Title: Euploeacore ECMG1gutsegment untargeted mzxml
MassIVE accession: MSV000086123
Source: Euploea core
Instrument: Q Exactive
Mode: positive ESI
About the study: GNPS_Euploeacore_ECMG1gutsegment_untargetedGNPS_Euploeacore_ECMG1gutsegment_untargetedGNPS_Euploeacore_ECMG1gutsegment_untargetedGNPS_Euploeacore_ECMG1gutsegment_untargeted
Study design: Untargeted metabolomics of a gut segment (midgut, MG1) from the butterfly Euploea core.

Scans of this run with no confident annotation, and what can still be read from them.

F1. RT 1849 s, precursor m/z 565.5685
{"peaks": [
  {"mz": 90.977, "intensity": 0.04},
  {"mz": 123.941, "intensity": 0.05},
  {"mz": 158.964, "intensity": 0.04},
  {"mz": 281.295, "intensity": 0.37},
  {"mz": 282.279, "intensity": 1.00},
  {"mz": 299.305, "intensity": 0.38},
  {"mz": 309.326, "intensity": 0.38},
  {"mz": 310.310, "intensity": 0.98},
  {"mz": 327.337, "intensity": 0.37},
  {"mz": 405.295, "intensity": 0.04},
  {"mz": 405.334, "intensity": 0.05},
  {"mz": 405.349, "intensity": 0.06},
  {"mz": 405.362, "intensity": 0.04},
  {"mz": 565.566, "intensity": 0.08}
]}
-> Likely N-[2-(hexadecanoylamino)ethyl]octadecanamide, CCCCCCCCCCCCCCCCCC(=O)NCCNC(=O)CCCCCCCCCCCCCCC or a close isomer (C36H72N2O2, [M+H]+). Confidence 0.72.
Peak assignments: 281.295: C18H37N2+; 282.279: C18H36NO+; 299.305: C18H39N2O+; 309.326: C20H41N2+; 310.310: C20H40NO+; 327.337: C20H43N2O+; 565.566: C36H73N2O2+ (precursor)
Ranked candidates for C36H72N2O2 [M+H]+: N-[2-(hexadecanoylamino)ethyl]octadecanamide, CCCCCCCCCCCCCCCCCC(=O)NCCNC(=O)CCCCCCCCCCCCCCC: 72%; other: 28%

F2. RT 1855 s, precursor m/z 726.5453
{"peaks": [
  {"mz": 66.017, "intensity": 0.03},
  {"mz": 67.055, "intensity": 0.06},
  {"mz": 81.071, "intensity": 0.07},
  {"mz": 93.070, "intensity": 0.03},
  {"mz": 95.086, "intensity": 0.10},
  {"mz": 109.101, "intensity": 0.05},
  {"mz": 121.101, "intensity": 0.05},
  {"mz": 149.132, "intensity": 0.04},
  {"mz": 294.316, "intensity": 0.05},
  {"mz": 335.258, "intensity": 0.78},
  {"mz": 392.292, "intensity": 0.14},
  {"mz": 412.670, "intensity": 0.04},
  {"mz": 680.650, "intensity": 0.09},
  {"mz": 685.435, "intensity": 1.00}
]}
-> Composition C41H77NO7P+; not identified further. Much of the strong signal is not assigned to this ion.

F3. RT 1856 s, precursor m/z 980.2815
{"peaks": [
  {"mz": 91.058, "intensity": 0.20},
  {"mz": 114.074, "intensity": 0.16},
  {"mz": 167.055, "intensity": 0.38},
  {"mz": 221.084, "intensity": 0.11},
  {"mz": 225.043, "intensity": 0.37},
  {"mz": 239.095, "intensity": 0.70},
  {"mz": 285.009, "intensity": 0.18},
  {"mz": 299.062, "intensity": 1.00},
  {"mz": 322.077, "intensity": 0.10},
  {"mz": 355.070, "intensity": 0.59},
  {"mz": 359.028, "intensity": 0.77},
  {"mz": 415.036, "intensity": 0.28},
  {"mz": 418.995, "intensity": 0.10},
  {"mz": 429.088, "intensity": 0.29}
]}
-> Likely siloxane background ion. Confidence 0.95.

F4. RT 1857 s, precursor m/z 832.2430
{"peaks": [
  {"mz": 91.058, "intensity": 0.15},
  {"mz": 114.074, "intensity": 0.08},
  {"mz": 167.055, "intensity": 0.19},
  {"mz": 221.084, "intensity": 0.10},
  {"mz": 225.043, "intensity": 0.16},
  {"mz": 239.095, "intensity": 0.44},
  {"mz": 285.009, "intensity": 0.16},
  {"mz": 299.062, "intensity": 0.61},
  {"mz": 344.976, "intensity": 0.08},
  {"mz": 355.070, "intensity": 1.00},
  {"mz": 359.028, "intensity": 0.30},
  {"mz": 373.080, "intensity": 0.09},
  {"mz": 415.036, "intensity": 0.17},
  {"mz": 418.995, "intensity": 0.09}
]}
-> Likely siloxane background ion. Confidence 0.95.

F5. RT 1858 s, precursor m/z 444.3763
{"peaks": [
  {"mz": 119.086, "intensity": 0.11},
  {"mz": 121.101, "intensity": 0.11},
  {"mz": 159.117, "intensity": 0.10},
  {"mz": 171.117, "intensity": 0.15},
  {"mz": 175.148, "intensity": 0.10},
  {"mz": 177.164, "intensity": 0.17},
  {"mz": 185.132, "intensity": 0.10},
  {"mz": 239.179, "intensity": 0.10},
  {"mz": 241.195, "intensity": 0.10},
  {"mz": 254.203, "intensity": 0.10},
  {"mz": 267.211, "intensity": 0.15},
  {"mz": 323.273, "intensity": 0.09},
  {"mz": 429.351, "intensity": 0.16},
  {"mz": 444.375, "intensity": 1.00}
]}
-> Low-mass fragments fit 171.117 C13H15+, 159.117 C12H15+, 121.101 C9H13+, 119.086 C9H11+. No confident formula. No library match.

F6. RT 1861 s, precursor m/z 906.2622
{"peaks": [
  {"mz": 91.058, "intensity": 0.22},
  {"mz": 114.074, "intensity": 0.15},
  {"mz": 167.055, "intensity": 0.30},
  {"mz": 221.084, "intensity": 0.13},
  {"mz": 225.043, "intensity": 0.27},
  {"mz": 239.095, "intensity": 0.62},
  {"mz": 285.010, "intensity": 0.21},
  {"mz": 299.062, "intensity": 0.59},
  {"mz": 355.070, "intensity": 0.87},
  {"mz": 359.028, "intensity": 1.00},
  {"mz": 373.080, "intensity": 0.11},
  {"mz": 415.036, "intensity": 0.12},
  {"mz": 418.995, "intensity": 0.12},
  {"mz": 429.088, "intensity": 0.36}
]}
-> Likely siloxane background ion. Confidence 0.95.

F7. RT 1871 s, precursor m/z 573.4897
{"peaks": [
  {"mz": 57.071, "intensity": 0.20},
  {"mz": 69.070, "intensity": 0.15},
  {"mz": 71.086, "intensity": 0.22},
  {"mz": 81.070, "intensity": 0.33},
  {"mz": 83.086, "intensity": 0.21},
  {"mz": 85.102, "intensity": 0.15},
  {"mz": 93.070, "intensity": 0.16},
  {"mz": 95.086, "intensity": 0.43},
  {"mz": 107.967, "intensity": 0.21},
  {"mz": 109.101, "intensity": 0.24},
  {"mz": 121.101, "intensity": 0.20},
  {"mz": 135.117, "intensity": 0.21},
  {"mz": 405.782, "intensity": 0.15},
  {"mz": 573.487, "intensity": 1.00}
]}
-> Best ion formula, uncertain: C37H65O4+. Confidence 0.71.
Peak assignments: 57.071: C4H9+; 69.070: C5H9+; 71.086: C5H11+; 81.070: C6H9+; 83.086: C6H11+; 85.102: C6H13+; 93.070: C7H9+; 95.086: C7H11+; 109.101: C8H13+; 121.101: C9H13+; 135.117: C10H15+; 573.487: C37H65O4+ (precursor)

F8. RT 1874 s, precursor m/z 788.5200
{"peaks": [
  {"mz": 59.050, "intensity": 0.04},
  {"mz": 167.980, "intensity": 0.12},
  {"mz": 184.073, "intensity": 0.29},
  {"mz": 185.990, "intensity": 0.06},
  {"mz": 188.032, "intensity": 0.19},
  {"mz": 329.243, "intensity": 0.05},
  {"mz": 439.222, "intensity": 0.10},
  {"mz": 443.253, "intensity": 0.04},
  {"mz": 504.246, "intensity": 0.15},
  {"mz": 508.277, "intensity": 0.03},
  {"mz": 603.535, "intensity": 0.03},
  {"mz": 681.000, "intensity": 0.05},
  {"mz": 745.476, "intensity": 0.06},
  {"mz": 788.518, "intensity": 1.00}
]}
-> Best ion formula, uncertain: C43H76NNaO8P+. Confidence 0.58.
Peak assignments: 59.050: C3H7O+; 439.222: C21H37NaO6P+; 443.253: C21H41NaO6P+; 745.476: C41H71NaO8P+; 788.518: C43H76NNaO8P+ (precursor)

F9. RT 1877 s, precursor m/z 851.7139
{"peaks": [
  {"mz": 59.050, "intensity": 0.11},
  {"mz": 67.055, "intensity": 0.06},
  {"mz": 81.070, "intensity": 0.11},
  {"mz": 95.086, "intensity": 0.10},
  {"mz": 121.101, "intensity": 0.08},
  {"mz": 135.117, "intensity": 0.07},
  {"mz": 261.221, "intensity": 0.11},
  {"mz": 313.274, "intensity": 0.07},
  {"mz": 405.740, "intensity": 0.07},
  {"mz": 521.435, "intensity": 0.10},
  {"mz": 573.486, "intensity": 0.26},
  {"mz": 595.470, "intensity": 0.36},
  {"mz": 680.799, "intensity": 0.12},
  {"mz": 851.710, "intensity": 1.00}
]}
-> Best ion formula, uncertain: C55H95O6+. Confidence 0.79.
Peak assignments: 59.050: C3H7O+; 67.055: C5H7+; 81.070: C6H9+; 95.086: C7H11+; 121.101: C9H13+; 135.117: C10H15+; 261.221: C18H29O+; 313.274: C19H37O3+; 521.435: C36H57O2+; 573.486: C37H65O4+; 851.710: C55H95O6+ (precursor)

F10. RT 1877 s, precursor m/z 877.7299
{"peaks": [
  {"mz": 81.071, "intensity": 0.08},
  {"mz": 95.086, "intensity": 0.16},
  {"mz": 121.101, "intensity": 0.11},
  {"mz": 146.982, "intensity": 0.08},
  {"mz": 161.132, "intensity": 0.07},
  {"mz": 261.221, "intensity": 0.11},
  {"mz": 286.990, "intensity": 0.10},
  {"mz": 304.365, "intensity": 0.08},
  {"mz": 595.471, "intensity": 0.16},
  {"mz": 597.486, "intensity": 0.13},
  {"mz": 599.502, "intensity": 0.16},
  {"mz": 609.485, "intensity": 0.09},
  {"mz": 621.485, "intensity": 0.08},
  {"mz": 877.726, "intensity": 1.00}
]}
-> C57H97O6+; most likely C57H96O6 as [M+H]+. No structure assigned. Confidence 0.75.
Peak assignments: 81.071: C6H9+; 95.086: C7H11+; 121.101: C9H13+; 161.132: C12H17+; 261.221: C18H29O+; 595.471: C39H63O4+; 597.486: C39H65O4+; 599.502: C39H67O4+; 621.485: C41H65O4+; 877.726: C57H97O6+ (precursor)

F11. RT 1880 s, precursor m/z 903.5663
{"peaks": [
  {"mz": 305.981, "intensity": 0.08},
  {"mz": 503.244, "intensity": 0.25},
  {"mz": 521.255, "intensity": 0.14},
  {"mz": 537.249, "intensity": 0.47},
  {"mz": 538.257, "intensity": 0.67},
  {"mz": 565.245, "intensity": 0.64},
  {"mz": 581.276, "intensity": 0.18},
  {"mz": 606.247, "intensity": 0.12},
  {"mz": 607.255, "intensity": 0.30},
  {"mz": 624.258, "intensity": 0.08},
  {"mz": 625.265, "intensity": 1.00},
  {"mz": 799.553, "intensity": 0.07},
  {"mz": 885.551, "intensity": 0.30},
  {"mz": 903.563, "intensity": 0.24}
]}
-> C55H75N4O7+; most likely C55H74N4O7 as [M+H]+. No structure assigned. Confidence 0.74.
Peak assignments: 537.249: C32H33N4O4+; 565.245: C33H33N4O5+; 581.276: C34H37N4O5+; 606.247: C37H36NO7+; 607.255: C35H35N4O6+; 625.265: C35H37N4O7+; 885.551: C55H73N4O6+; 903.563: C55H75N4O7+ (precursor)
Ranked candidates for C55H74N4O7 [M+H]+: C=Cc1c(C)c2cc3nc(c4c5nc(cc6[nH]c(cc1[nH]2)c(C)c6CC)C(C)=C5C(=O)OC4(O)C(=O)OC)C(CCC(=O)OCC=C(C)CCCC(C)CCCC(C)CCCC(C)C)C3C: 55%; other: 45%

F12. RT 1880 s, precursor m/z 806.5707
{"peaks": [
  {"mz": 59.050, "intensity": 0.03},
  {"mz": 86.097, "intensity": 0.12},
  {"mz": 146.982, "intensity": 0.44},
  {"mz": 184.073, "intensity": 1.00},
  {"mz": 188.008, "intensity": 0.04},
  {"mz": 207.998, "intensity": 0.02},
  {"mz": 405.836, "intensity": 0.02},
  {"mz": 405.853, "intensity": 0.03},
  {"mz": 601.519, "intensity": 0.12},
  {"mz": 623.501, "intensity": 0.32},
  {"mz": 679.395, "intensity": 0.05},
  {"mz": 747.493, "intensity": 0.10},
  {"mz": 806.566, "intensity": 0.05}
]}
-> Best ion formula, uncertain: C44H82NNaO8P+. Class: Glycerophospholipids. Confidence 0.60.
Peak assignments: 86.097: C5H12N+; 146.982: C2H5NaO4P+; 747.493: C41H73NaO8P+; 806.566: C44H82NNaO8P+ (precursor)

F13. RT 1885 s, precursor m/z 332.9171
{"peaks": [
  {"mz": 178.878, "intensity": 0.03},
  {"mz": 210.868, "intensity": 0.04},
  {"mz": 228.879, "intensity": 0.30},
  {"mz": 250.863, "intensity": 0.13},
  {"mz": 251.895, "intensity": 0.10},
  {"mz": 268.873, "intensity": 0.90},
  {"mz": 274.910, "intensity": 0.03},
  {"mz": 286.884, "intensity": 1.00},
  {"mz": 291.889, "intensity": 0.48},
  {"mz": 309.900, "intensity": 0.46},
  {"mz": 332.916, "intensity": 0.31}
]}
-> Likely inorganic or metal-containing ion. Confidence 0.80.

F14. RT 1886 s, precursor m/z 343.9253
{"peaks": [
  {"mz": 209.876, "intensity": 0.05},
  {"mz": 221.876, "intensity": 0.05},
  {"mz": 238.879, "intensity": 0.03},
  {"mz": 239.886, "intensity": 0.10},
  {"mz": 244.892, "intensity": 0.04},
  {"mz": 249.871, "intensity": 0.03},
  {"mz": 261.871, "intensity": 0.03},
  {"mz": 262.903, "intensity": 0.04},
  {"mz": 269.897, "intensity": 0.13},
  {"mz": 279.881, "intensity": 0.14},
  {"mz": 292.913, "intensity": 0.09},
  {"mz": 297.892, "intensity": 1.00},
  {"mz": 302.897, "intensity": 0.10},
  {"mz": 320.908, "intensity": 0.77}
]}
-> Likely inorganic or metal-containing ion. Confidence 0.80.

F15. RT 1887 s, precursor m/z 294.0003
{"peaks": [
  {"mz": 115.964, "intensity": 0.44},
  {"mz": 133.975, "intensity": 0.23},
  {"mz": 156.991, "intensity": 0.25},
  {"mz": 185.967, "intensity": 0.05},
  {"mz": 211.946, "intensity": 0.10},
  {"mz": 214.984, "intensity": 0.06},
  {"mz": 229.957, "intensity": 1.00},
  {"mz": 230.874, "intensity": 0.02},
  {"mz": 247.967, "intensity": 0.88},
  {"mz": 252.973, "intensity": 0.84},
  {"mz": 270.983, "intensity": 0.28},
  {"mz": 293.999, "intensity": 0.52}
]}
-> Likely inorganic or metal-containing ion. Confidence 0.80.
